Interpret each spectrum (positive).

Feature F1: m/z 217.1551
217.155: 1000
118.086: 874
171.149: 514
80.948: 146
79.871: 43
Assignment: C10H21N2O3+; most likely C10H20N2O3 as [M+H]+. No structure assigned. Class: Carboxylic acids and derivatives. Estimated probability 0.90. RT 46 s.
Ranked candidates for C10H20N2O3 [M+H]+: Valylvaline, CC(C)C(N)C(=O)NC(C(=O)O)C(C)C 0.07; (4-methylmorpholin-2-yl) N-butylcarbamate, CCCCNC(=O)OC1CN(C)CCO1 0.05; something else 0.88
Peak assignments: 217.155: precursor; 171.149: C9H19N2O+ (loss of CH2O2); 118.086: C5H12NO2+ (loss of C5H9NO)

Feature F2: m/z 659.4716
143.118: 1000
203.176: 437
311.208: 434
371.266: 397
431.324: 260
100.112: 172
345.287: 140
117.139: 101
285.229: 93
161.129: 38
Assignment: C32H63N6O8+; most likely C32H62N6O8 as [M+H]+. No structure assigned. Estimated probability 0.84. RT 373 s.
Ranked candidates for C32H62N6O8 [M+H]+: CC(C)OC(=O)NCCCCCCNC(=O)N(CCCCCCNC(=O)OC(C)C)C(=O)NCCCCCCNC(=O)OC(C)C (in silico) 0.21; something else 0.79
Peak assignments: 431.324: C21H43N4O5+; 371.266: C18H35N4O4+; 345.287: C17H37N4O3+; 311.208: C15H27N4O3+; 285.229: C14H29N4O2+; 203.176: C10H23N2O2+; 143.118: C7H15N2O+; 117.139: C6H17N2+; 100.112: C6H14N+

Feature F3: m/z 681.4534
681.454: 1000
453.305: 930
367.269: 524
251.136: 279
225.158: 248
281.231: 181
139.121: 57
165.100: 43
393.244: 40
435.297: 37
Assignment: Best ion formula, uncertain: C32H62N6NaO8+. Estimated probability 0.58. RT 373 s.
Peak assignments: 681.454: precursor; 393.244: C13H34N6NaO6+; 225.158: C10H22N2NaO2+; 165.100: C7H14N2NaO+; 139.121: C6H16N2Na+

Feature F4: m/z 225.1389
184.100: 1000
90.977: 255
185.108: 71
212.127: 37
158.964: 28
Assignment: Tentative formulas, best first: C15H17N2+ (score 0.90, explains 49%). The first would be C15H16N2 as [M+H]+. RT 453 s.

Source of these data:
Source: Mus musculus
MS platform: Q Exactive
Study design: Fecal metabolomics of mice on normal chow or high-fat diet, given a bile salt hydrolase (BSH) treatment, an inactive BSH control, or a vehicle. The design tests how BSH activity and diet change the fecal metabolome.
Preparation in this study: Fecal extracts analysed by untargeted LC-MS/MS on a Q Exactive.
Medium: normal chow diet
Treatment: BSH active (BSH+)
Material: feces
Dataset: BSH diet mouse fecal QE
Keywords: bile, bile salt hydrolase, diet, fecal
